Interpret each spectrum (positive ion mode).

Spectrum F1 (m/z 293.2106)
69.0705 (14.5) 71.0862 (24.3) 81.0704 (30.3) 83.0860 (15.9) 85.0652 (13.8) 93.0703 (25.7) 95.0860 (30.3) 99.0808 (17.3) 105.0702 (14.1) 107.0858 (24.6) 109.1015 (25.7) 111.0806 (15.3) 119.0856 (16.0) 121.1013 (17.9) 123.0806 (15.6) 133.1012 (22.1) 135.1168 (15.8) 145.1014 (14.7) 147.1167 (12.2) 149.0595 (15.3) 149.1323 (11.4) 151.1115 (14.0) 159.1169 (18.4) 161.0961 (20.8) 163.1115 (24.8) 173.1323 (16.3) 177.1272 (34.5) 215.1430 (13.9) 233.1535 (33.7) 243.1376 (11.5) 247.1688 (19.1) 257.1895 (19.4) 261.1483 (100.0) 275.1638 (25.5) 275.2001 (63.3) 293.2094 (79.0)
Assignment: The ion is C18H29O3+. Estimated probability 1.00. RT 8.8 min.
Annotated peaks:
- 69.0705: C5H9+
- 71.0862: C5H11+
- 81.0704: C6H9+
- 83.0860: C6H11+
- 85.0652: C5H9O+
- 93.0703: C7H9+
- 95.0860: C7H11+ (loss of C11H18O3)
- 99.0808: C6H11O+ (loss of C12H18O2)
- 105.0702: C8H9+ (loss of C10H20O3)
- 107.0858: C8H11+ (loss of C10H18O3)
- 109.1015: C8H13+ (loss of C10H16O3)
- 111.0806: C7H11O+ (loss of C11H18O2)
- 119.0856: C9H11+ (loss of C9H18O3)
- 121.1013: C9H13+ (loss of C9H16O3)
- 123.0806: C8H11O+ (loss of C10H18O2)
- 133.1012: C10H13+ (loss of C8H16O3)
- 135.1168: C10H15+ (loss of C8H14O3)
- 145.1014: C11H13+ (loss of C7H16O3)
- 147.1167: C11H15+ (loss of C7H14O3)
- 149.0595: C9H9O2+ (loss of C9H20O)
- 149.1323: C11H17+ (loss of C7H12O3)
- 151.1115: C10H15O+ (loss of C8H14O2)
- 159.1169: C12H15+ (loss of C6H14O3)
- 161.0961: C11H13O+ (loss of C7H16O2)
- 163.1115: C11H15O+ (loss of C7H14O2)
- 173.1323: C13H17+ (loss of C5H12O3)
- 177.1272: C12H17O+ (loss of C6H12O2)
- 215.1430: C15H19O+ (loss of C3H10O2)
- 233.1535: C15H21O2+ (loss of C3H8O)
- 247.1688: C16H23O2+ (loss of C2H6O)
- 257.1895: C18H25O+ (loss of 2 H2O)
- 275.2001: C18H27O2+ (loss of H2O)
- 293.2094: precursor

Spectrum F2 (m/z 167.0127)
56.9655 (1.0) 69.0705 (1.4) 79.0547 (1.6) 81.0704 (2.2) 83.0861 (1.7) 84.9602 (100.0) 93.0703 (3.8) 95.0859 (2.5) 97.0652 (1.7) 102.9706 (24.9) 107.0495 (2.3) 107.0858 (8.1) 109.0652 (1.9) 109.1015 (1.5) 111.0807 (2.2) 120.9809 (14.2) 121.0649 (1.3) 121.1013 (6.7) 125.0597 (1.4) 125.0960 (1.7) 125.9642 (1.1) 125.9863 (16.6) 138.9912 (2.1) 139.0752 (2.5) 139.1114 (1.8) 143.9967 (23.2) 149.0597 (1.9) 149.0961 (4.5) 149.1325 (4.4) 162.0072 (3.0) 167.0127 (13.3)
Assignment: Likely inorganic or metal-containing ion. Estimated probability 0.80. RT 8.7 min.

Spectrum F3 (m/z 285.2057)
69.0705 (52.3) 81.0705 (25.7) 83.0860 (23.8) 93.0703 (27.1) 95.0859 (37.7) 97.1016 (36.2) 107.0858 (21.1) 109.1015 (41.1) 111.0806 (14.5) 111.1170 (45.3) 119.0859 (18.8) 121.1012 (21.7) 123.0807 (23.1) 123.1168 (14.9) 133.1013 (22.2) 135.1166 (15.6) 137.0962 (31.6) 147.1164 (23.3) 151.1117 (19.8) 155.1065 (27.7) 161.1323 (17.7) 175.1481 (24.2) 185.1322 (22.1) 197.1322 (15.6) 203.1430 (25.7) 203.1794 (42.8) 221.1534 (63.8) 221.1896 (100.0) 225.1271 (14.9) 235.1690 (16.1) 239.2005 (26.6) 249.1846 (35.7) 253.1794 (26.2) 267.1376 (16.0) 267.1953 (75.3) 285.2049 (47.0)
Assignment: Ion C16H29O4+, likely [M+H]+ of C16H28O4; structure open. Estimated probability 0.79. RT 8.8 min.
Chance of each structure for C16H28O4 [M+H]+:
- dimethyl tetradec-2-enedioate, COC(=O)C=CCCCCCCCCCCC(=O)OC 0.07
- something else 0.93
Annotated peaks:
- 69.0705: C5H9+
- 81.0705: C6H9+
- 83.0860: C6H11+
- 93.0703: C7H9+ (loss of C9H20O4)
- 95.0859: C7H11+ (loss of C9H18O4)
- 97.1016: C7H13+ (loss of C9H16O4)
- 107.0858: C8H11+ (loss of C8H18O4)
- 109.1015: C8H13+ (loss of C8H16O4)
- 111.0806: C7H11O+ (loss of C9H18O3)
- 111.1170: C8H15+ (loss of C8H14O4)
- 119.0859: C9H11+ (loss of C7H18O4)
- 121.1012: C9H13+ (loss of C7H16O4)
- 123.0807: C8H11O+ (loss of C8H18O3)
- 123.1168: C9H15+ (loss of C7H14O4)
- 133.1013: C10H13+ (loss of C6H16O4)
- 135.1166: C10H15+ (loss of C6H14O4)
- 137.0962: C9H13O+ (loss of C7H16O3)
- 147.1164: C11H15+ (loss of C5H14O4)
- 151.1117: C10H15O+ (loss of C6H14O3)
- 155.1065: C9H15O2+ (loss of C7H14O2)
- 175.1481: C13H19+ (loss of C3H10O4)
- 185.1322: C14H17+ (loss of C2H12O4)
- 197.1322: C15H17+ (loss of CH12O4)
- 203.1430: C14H19O+ (loss of C2H10O3)
- 203.1794: C15H23+ (loss of CH6O4)
- 221.1534: C14H21O2+ (loss of C2H8O2)
- 221.1896: C15H25O+ (loss of CH2O2 + H2O)
- 235.1690: C15H23O2+ (loss of CH6O2)
- 239.2005: C15H27O2+ (loss of CH2O2)
- 249.1846: C16H25O2+ (loss of 2 H2O)
- 253.1794: C15H25O3+ (loss of CH4O)
- 267.1953: C16H27O3+ (loss of H2O)
- 285.2049: precursor

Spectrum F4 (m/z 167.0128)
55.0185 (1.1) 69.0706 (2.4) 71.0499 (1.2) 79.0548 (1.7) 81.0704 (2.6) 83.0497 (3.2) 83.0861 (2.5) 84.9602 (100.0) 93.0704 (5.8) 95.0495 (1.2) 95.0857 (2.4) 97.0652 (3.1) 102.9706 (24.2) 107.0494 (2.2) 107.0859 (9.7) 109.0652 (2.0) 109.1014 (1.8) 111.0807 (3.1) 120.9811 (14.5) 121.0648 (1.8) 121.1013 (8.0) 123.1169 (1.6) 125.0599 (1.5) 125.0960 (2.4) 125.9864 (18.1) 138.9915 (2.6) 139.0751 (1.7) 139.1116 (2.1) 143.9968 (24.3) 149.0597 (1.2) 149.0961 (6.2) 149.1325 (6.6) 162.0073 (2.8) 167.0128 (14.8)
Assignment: Likely inorganic or metal-containing ion. Estimated probability 0.80. RT 9.0 min.

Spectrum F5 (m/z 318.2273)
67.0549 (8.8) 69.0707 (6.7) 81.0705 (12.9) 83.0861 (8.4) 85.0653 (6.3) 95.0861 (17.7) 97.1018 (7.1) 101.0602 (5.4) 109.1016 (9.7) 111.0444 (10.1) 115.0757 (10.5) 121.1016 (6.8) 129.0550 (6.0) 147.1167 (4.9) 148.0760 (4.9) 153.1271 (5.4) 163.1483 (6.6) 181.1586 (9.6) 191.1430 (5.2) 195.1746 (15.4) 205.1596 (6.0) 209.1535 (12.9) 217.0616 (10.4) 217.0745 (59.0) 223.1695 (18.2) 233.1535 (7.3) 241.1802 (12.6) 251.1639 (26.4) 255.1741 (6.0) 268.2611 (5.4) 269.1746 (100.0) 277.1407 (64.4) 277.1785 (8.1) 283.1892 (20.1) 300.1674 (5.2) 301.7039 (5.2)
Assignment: Ion C16H32NO5+, likely [M+NH4]+ of C16H28O5; structure open. Estimated probability 0.77. RT 9.0 min.
Annotated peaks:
- 67.0549: C5H7+
- 69.0707: C5H9+
- 81.0705: C6H9+
- 83.0861: C6H11+
- 85.0653: C5H9O+
- 95.0861: C7H11+
- 97.1018: C7H13+
- 101.0602: C5H9O2+
- 109.1016: C8H13+
- 111.0444: C6H7O2+
- 115.0757: C6H11O2+
- 121.1016: C9H13+ (loss of C7H19NO5)
- 129.0550: C6H9O3+ (loss of C10H23NO2)
- 147.1167: C11H15+ (loss of C5H17NO5)
- 153.1271: C10H17O+ (loss of C6H15NO4)
- 163.1483: C12H19+ (loss of C4H13NO5)
- 181.1586: C12H21O+ (loss of C4H11NO4)
- 191.1430: C13H19O+ (loss of C3H13NO4)
- 195.1746: C13H23O+ (loss of C3H9NO4)
- 205.1596: C14H21O+ (loss of C2H11NO4)
- 209.1535: C13H21O2+ (loss of C3H11NO3)
- 223.1695: C14H23O2+ (loss of C2H9NO3)
- 233.1535: C15H21O2+ (loss of CH11NO3)
- 241.1802: C14H25O3+ (loss of C2H7NO2)
- 251.1639: C15H23O3+ (loss of CH9NO2)
- 269.1746: C15H25O4+ (loss of CH7NO)

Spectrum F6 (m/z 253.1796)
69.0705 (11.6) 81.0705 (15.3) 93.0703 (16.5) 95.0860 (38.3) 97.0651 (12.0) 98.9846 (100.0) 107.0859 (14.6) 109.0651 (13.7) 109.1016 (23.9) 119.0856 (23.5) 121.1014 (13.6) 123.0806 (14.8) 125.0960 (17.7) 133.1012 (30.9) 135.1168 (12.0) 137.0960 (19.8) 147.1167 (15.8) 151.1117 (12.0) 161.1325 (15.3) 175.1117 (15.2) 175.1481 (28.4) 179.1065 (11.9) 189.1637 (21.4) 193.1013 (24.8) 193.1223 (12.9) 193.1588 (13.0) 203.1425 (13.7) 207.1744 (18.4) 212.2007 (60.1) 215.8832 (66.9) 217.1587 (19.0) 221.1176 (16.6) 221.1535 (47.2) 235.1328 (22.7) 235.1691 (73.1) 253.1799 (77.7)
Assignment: Ion C15H25O3+, likely [M+H]+ of C15H24O3; structure open. Estimated probability 0.91. RT 8.7 min.
Annotated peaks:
- 69.0705: C5H9+ (loss of C10H16O3)
- 81.0705: C6H9+ (loss of C9H16O3)
- 93.0703: C7H9+ (loss of C8H16O3)
- 95.0860: C7H11+ (loss of C8H14O3)
- 97.0651: C6H9O+ (loss of C9H16O2)
- 107.0859: C8H11+ (loss of C7H14O3)
- 109.0651: C7H9O+ (loss of C8H16O2)
- 109.1016: C8H13+ (loss of C7H12O3)
- 119.0856: C9H11+ (loss of C6H14O3)
- 121.1014: C9H13+ (loss of C6H12O3)
- 123.0806: C8H11O+ (loss of C7H14O2)
- 125.0960: C8H13O+ (loss of C7H12O2)
- 133.1012: C10H13+ (loss of C5H12O3)
- 135.1168: C10H15+ (loss of C5H10O3)
- 137.0960: C9H13O+ (loss of C6H12O2)
- 147.1167: C11H15+ (loss of C4H10O3)
- 151.1117: C10H15O+ (loss of C5H10O2)
- 161.1325: C12H17+ (loss of C3H8O3)
- 175.1117: C12H15O+ (loss of C3H10O2)
- 175.1481: C13H19+ (loss of C2H6O3)
- 179.1065: C11H15O2+ (loss of C4H10O)
- 189.1637: C14H21+ (loss of CH2O2 + H2O)
- 193.1223: C12H17O2+ (loss of C3H8O)
- 193.1588: C13H21O+ (loss of C2H4O2)
- 203.1425: C14H19O+ (loss of CH6O2)
- 207.1744: C14H23O+ (loss of CH2O2)
- 217.1587: C15H21O+ (loss of 2 H2O)
- 221.1535: C14H21O2+ (loss of CH4O)
- 235.1691: C15H23O2+ (loss of H2O)
- 253.1799: precursor

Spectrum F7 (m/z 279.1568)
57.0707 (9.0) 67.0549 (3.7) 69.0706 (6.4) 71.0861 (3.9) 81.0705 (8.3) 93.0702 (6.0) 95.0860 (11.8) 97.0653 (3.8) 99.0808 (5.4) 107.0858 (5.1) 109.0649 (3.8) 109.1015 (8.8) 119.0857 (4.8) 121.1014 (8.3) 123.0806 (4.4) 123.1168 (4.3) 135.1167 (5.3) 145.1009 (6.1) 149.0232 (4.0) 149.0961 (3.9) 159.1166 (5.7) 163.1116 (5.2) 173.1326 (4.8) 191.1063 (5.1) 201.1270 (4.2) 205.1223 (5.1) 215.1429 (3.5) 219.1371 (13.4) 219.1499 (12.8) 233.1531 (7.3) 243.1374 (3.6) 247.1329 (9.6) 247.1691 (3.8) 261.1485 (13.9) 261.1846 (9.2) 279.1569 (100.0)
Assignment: Best ion formula, uncertain: C14H24NaO4+. Another ion of the same compound would help confirm this. Estimated probability 0.88. RT 8.8 min.
Annotated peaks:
- 57.0707: C4H9+
- 67.0549: C5H7+
- 69.0706: C5H9+
- 71.0861: C5H11+
- 81.0705: C6H9+ (loss of C8H15NaO4)
- 93.0702: C7H9+ (loss of C7H15NaO4)
- 95.0860: C7H11+ (loss of C7H13NaO4)
- 97.0653: C6H9O+ (loss of C8H15NaO3)
- 99.0808: C6H11O+ (loss of C8H13NaO3)
- 107.0858: C8H11+ (loss of C6H13NaO4)
- 109.0649: C7H9O+ (loss of C7H15NaO3)
- 109.1015: C8H13+ (loss of C6H11NaO4)
- 119.0857: C9H11+ (loss of C5H13NaO4)
- 121.1014: C9H13+ (loss of C5H11NaO4)
- 123.0806: C8H11O+ (loss of C6H13NaO3)
- 123.1168: C9H15+ (loss of C5H9NaO4)
- 135.1167: C10H15+ (loss of C4H9NaO4)
- 145.1009: C11H13+ (loss of C3H11NaO4)
- 149.0961: C10H13O+ (loss of C4H11NaO3)
- 159.1166: C12H15+ (loss of C2H9NaO4)
- 163.1116: C11H15O+ (loss of C3H9NaO3)
- 173.1326: C13H17+ (loss of CH7NaO4)
- 191.1063: C12H15O2+ (loss of C2H9NaO2)
- 201.1270: C14H17O+ (loss of H7NaO3)
- 205.1223: C13H17O2+ (loss of CH7NaO2)
- 279.1569: precursor

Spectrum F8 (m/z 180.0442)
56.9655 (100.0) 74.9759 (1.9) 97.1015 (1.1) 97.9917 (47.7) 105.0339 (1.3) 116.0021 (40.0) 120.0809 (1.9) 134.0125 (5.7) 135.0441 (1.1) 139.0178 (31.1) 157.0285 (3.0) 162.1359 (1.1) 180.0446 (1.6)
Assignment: Reads as calcium adduct ion (CaC6H10N3O+). Estimated probability 0.90. RT 8.8 min.

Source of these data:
Source given for the study: environmental samples
Method: laboratory 8
Material: algae extract 45% in marine DOM
Extract: PPL solid-phase extraction
Project: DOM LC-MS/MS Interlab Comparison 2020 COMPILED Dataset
